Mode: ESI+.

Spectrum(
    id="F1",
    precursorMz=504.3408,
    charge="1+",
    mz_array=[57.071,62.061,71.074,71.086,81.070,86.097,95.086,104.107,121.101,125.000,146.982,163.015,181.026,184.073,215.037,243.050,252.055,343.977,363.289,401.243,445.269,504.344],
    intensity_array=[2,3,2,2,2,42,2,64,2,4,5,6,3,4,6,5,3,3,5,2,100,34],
    label=["","","","","","C5H12N+","","C5H14NO+","","","C2H5NaO4P+","","","","","","","","","","C21H43NaO6P+","precursor"]
)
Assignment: Tentatively the lipid LPC O-16:0 (C24H52NO6P, [M+Na]+). RT 14.7 min.

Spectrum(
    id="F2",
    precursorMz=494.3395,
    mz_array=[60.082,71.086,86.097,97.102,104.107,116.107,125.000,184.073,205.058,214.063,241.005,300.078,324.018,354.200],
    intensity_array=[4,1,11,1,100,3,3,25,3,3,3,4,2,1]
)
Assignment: Ranked ion formulas (unconfirmed): C28H49NO4P+ (score 0.59, explains 78%). The first would be C28H48NO4P as [M+H]+. Under C28H49NO4P+: assigned ions: 184.073 C5H15NO4P+, 104.107 C5H14NO+, 86.097 C5H12N+. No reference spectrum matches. RT 14.7 min.

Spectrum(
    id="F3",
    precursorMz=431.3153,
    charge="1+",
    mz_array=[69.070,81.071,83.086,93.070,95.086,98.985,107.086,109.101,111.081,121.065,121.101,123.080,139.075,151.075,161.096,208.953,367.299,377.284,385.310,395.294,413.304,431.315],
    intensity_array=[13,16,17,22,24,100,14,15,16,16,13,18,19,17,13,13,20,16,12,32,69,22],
    label=["C5H9+","C6H9+","C6H11+","C7H9+","C7H11+","","C8H11+","C8H13+","C7H11O+","C8H9O+","","C8H11O+","C8H11O2+","C9H11O2+","C11H13O+","","","","C26H41O2+","","","precursor"]
)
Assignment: Composition C27H43O4+; not identified further. RT 14.5 min.

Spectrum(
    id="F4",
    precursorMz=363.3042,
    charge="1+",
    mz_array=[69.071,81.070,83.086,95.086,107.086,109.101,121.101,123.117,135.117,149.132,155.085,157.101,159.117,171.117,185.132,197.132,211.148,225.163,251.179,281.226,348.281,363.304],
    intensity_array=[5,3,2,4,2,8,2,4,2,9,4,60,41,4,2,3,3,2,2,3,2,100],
    label=["C5H9+","C6H9+","","C7H11+","","C8H13+","","C9H15+","C10H15+","C11H17+","C12H11+","C12H13+","C12H15+","C13H15+","","C15H17+","C16H19+","","","","","precursor"]
)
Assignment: Tentative composition C27H39+. RT 15.0 min.

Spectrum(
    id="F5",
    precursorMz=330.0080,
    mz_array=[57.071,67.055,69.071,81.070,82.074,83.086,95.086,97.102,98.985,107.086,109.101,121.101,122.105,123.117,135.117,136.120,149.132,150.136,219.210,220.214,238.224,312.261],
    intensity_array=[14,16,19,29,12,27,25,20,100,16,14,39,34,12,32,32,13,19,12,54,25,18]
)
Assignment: By mass alone: 123.117 C9H15+, 109.101 C8H13+, 107.086 C8H11+, 97.102 C7H13+, 95.086 C7H11+, 83.086 C6H11+, 81.070 C6H9+, 69.071 C5H9+, 67.055 C5H7+. Formula: undetermined. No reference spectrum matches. RT 14.6 min.

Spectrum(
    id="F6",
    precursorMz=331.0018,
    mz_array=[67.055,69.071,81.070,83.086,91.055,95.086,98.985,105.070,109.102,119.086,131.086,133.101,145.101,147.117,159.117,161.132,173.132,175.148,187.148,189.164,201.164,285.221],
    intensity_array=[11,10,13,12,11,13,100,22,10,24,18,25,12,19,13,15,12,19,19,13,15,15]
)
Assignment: By mass alone: 119.086 C9H11+, 109.102 C8H13+, 105.070 C8H9+, 95.086 C7H11+, 91.055 C7H7+, 83.086 C6H11+, 81.070 C6H9+, 69.071 C5H9+, 67.055 C5H7+. Formula: undetermined. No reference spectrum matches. RT 14.6 min.

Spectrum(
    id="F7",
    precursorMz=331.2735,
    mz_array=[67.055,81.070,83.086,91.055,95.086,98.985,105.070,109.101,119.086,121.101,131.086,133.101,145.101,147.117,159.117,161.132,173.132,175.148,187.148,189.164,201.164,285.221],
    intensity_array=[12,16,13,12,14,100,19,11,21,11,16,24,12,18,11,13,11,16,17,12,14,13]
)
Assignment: By mass alone: 173.132 C13H17+, 161.132 C12H17+, 159.117 C12H15+, 147.117 C11H15+, 145.101 C11H13+, 133.101 C10H13+, 131.086 C10H11+, 119.086 C9H11+, 109.101 C8H13+, 105.070 C8H9+, 95.086 C7H11+, 91.055 C7H7+, 83.086 C6H11+, 81.070 C6H9+, 67.055 C5H7+. Formula: undetermined. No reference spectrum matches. RT 14.6 min.

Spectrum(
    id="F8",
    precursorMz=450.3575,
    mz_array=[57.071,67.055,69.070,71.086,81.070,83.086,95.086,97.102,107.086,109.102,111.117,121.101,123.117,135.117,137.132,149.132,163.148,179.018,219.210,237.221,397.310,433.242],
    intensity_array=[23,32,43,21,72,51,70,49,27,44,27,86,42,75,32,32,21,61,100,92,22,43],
    label=["C4H9+","C5H7+","C5H9+","C5H11+","C6H9+","C6H11+","C7H11+","C7H13+","C8H11+","C8H13+","C8H15+","","C9H15+","C10H15+","C10H17+","C11H17+","C12H19+","","C16H27+","C16H29O+","",""]
)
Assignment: Tentative composition C27H48NO4+. RT 14.5 min.

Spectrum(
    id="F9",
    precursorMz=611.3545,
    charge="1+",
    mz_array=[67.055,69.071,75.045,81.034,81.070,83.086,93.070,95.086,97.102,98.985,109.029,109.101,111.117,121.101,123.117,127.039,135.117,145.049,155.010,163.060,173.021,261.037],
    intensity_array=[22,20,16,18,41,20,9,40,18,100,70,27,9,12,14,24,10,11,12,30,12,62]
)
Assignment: By mass alone: 135.117 C10H15+, 127.039 C6H7O3+, 123.117 C9H15+, 111.117 C8H15+, 109.101 C8H13+, 109.029 C6H5O2+, 97.102 C7H13+, 95.086 C7H11+, 93.070 C7H9+, 83.086 C6H11+, 81.070 C6H9+, 81.034 C5H5O+, 75.045 C3H7O2+, 69.071 C5H9+. Ranked ion formulas (unconfirmed): C34H52NaO8+ (score 0.24, explains 95%). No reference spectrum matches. RT 14.9 min.

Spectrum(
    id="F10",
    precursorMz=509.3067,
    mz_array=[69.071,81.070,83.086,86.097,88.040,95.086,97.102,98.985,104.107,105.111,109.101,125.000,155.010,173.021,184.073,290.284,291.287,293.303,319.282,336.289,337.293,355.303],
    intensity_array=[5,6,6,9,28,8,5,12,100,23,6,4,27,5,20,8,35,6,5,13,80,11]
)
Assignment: Likely the lipid LPS O-18:2 (C24H46NO8P, [M+H]+). What was isolated is the M+1 isotope of that ion. RT 14.8 min.

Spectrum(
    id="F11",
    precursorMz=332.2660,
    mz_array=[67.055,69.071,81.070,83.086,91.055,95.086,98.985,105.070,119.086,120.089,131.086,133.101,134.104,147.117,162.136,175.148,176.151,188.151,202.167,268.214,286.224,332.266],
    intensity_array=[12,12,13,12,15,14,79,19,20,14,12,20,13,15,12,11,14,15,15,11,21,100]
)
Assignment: Neutral losses: C2H6O to 286.224. By mass alone: 131.086 C10H11+, 119.086 C9H11+, 105.070 C8H9+, 95.086 C7H11+, 91.055 C7H7+, 83.086 C6H11+, 81.070 C6H9+, 69.071 C5H9+, 67.055 C5H7+. Often a marker: 91.055 (benzyl or tropylium); isomers are possible. Formula: undetermined. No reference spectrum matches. RT 14.6 min.

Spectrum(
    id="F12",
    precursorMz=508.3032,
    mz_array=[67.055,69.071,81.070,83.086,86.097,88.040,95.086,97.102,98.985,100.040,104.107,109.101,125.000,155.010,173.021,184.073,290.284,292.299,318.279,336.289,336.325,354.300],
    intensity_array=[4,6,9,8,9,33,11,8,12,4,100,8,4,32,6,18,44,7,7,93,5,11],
    label=["C5H7+","C5H9+","C6H9+","C6H11+","C5H12N+","C3H6NO2+","C7H11+","C7H13+","H4O4P+","C4H6NO2+","C5H14NO+","C8H13+","C2H6O4P+","C3H8O5P+","C3H10O6P+","C5H15NO4P+","","","","","",""]
)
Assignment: Likely the lipid LPS O-18:2 (C24H46NO8P, [M+H]+). RT 14.8 min.

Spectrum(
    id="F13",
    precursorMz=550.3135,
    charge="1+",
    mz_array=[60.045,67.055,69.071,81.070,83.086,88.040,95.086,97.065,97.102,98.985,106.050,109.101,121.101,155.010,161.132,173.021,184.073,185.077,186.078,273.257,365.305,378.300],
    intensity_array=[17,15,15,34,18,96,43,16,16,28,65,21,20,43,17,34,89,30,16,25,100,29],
    label=["C2H6NO+","C5H7+","C5H9+","C6H9+","C6H11+","C3H6NO2+","C7H11+","C6H9O+","C7H13+","H4O4P+","C3H8NO3+","C8H13+","","C3H8O5P+","C12H17+","C3H10O6P+","C5H15NO4P+","","","","",""]
)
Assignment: Composition C26H49NO9P+; not identified further. Class: Glycerophospholipids. RT 14.6 min.

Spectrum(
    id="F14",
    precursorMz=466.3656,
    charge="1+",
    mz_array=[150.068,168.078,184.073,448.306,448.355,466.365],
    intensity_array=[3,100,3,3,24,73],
    label=["","C5H15NO3P+","","","","precursor"]
)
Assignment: Tentative composition C24H53NO5P+. RT 14.8 min.

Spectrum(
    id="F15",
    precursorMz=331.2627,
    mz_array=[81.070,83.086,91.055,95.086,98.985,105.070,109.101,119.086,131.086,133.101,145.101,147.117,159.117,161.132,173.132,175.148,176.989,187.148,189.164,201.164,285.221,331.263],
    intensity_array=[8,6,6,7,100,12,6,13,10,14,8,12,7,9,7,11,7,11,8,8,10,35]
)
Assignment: Composition C22H35O2+; not identified further. RT 14.7 min.

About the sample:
Study organism: Bathymodiolus antarcticus|1684310
Mass spectrometer: Q Exactive
Preparation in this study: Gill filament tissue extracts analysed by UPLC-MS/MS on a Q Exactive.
Material: gill filament
Dataset: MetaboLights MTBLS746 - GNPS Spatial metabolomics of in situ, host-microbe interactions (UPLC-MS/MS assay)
